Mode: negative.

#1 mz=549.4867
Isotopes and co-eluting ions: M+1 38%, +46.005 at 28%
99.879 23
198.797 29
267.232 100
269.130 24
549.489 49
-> Ion C35H65O4-, likely [M-H]- of C35H66O4; structure open. Class: Fatty Acyls. Estimated probability 0.86. Eluted at 7.4 min. Collision energy 35.
Peak assignments: 267.232: C17H31O2-; 549.489: precursor
Possible structures for C35H66O4 [M-H]- (probability): 3-[(Z)-heptadec-10-enoyl]oxyoctadecanoic acid, CCCCCCC=CCCCCCCCCC(=O)OC(CCCCCCCCCCCCCCC)CC(=O)O 0.18; 10-[(Z)-heptadec-10-enoyl]oxyoctadecanoic acid, CCCCCCC=CCCCCCCCCC(=O)OC(CCCCCCCC)CCCCCCCCC(=O)O 0.09; 12-[(Z)-heptadec-9-enoyl]oxyoctadecanoic acid, CCCCCCCC=CCCCCCCCC(=O)OC(CCCCCC)CCCCCCCCCCC(=O)O 0.08; 11-[(Z)-heptadec-10-enoyl]oxyoctadecanoic acid, CCCCCCC=CCCCCCCCCC(=O)OC(CCCCCCC)CCCCCCCCCC(=O)O 0.07; 12-[(Z)-heptadec-10-enoyl]oxyoctadecanoic acid, CCCCCCC=CCCCCCCCCC(=O)OC(CCCCCC)CCCCCCCCCCC(=O)O 0.07; none of these 0.51

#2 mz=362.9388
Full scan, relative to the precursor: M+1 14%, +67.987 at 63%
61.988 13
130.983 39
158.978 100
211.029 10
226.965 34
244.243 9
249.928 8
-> Reads as inorganic or metal-containing ion. Estimated probability 0.80. Eluted at 7.4 min. Collision energy 35.

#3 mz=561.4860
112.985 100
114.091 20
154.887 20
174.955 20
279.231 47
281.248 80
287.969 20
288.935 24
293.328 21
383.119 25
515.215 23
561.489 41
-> Tentative composition C36H65O4-. Some main peaks are unassigned, so the spectrum may be mixed. The spectrum may be mixed. Eluted at 7.4 min. Collision energy 35.

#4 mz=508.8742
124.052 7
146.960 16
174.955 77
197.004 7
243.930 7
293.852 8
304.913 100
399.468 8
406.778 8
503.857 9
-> Reads as inorganic or metal-containing ion. Estimated probability 0.80. The spectrum may be mixed. Eluted at 7.4 min. Collision energy 35.

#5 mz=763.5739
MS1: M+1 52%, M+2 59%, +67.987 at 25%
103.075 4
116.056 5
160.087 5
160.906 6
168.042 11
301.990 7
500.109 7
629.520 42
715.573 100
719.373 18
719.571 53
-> Tentative composition C45H79O9-. This ion alone may not settle the call. Eluted at 7.4 min. Collision energy 35.

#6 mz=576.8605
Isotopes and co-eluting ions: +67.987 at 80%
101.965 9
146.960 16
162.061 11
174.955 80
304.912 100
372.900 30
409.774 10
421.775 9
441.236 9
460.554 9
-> Reads as inorganic or metal-containing ion. Estimated probability 0.80. Eluted at 7.4 min. Collision energy 35.

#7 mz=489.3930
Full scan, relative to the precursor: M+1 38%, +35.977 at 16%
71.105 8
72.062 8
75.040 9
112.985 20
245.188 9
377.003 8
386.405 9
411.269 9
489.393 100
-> Tentative composition C31H53O4-. A better scan would help confirm this. Eluted at 7.5 min. Collision energy 35.

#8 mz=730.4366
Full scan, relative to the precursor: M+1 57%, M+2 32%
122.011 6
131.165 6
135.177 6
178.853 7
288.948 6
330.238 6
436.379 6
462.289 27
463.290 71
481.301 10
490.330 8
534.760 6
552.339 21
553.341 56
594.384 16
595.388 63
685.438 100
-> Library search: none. Formula candidates: C37H64NO13- 0.44. Eluted at 7.5 min. Collision energy 35.

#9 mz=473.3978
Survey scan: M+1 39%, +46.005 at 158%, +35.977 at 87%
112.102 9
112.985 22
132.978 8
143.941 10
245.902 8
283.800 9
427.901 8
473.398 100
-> Tentative composition C31H53O3-. This ion alone may not settle the call. Eluted at 7.5 min. Collision energy 35.

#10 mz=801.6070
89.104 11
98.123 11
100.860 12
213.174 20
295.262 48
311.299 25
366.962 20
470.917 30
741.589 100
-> Tentative composition C44H86N2O8P-. A better scan would help confirm this. Estimated probability 0.67. Eluted at 7.5 min. Collision energy 35.
Peak assignments: 295.262: C19H35O2-; 741.589: C42H82N2O6P- loss of C2H4O2

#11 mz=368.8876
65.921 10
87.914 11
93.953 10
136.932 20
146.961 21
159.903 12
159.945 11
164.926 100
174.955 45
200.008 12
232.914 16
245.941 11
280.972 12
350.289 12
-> Reads as inorganic or metal-containing ion. Estimated probability 0.80. The spectrum may be mixed. Eluted at 7.5 min. Collision energy 35.

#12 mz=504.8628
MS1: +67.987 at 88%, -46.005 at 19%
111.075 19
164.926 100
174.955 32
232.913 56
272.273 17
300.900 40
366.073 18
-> Reads as inorganic or metal-containing ion. Estimated probability 0.80. Eluted at 7.5 min. Collision energy 35.

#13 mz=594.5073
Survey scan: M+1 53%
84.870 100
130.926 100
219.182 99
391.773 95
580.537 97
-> Reads as inorganic or metal-containing ion. Estimated probability 0.65. Eluted at 7.5 min. Collision energy 35.

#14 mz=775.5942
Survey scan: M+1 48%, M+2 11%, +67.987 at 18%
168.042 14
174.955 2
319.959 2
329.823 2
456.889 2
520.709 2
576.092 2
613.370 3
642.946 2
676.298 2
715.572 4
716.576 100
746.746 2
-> Tentative composition C42H84N2O8P-. Estimated probability 0.63. Eluted at 7.5 min. Collision energy 35.
Peak assignments: 168.042: C4H11NO4P-; 715.572: C40H80N2O6P- loss of C2H4O2

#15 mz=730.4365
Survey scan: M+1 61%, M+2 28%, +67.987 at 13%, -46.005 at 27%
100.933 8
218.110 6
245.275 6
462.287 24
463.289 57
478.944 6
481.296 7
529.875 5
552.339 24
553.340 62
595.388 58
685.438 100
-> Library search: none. Formula candidates: C37H64NO13- 0.19. Eluted at 7.5 min. Collision energy 35.

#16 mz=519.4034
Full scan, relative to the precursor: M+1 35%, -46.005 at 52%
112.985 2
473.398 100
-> Tentative composition C32H55O5-. Estimated probability 0.69. Eluted at 7.5 min. Collision energy 35.
Peak assignments: 473.398: C31H53O3- loss of CH2O2

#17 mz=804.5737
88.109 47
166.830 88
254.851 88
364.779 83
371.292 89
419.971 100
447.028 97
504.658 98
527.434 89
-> Tentative composition C43H83NO10P-. A better scan would help confirm this. Some main peaks are unassigned, so the spectrum may be mixed. Eluted at 7.5 min. Collision energy 35.

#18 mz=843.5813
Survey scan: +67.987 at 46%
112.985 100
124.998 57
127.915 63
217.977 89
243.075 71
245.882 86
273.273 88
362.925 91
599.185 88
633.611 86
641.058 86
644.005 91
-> Composition C43H85N2NaO10P-; not identified further. This ion alone may not settle the call. Some main peaks are unassigned, so the spectrum may be mixed. Eluted at 7.6 min. Collision energy 35.

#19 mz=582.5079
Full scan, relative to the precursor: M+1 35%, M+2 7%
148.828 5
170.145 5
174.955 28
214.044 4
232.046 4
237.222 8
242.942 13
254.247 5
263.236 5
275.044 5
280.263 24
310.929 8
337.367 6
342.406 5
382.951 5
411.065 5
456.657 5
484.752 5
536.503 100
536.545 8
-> Composition C35H68NO5-; not identified further. Class: Sphingolipids. A better scan would help confirm this. Estimated probability 0.98. Eluted at 7.6 min. Collision energy 35.
Peak assignments: 237.222: C16H29O-; 254.247: C16H32NO-; 263.236: C18H31O-; 280.263: C18H34NO-; 536.503: C34H66NO3- loss of CH2O2

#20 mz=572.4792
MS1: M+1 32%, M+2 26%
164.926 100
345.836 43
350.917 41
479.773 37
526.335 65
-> Tentative composition C34H67ClNO3-. This ion alone may not settle the call. Some main peaks are unassigned, so the spectrum may be mixed. Eluted at 7.6 min. Collision energy 35.

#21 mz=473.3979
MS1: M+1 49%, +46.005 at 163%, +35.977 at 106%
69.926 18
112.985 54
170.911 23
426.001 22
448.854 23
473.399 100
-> Tentative composition C31H53O3-. This ion alone may not settle the call. Some main peaks are unassigned, so the spectrum may be mixed. Eluted at 7.6 min. Collision energy 35.

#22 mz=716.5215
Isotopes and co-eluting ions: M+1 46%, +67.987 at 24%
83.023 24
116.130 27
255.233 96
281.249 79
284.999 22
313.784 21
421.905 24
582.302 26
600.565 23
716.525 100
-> Probably PE 34:1, C39H76NO8P, as [M-H]-. Estimated probability 0.75. Eluted at 7.6 min. Collision energy 35.
Peak assignments: 255.233: C16H31O2-; 281.249: C18H33O2-; 716.525: precursor

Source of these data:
Organism or sample type: Homo sapiens
Mass spectrometer: Obitrap ID-X Tribrid
Time: 790 days post-mortem
Method: HILIC, negative ESI, metabolomics
Decomposition stage: Skeletonised
Clinical group: deceased body donor
Material: tibial bone
Title: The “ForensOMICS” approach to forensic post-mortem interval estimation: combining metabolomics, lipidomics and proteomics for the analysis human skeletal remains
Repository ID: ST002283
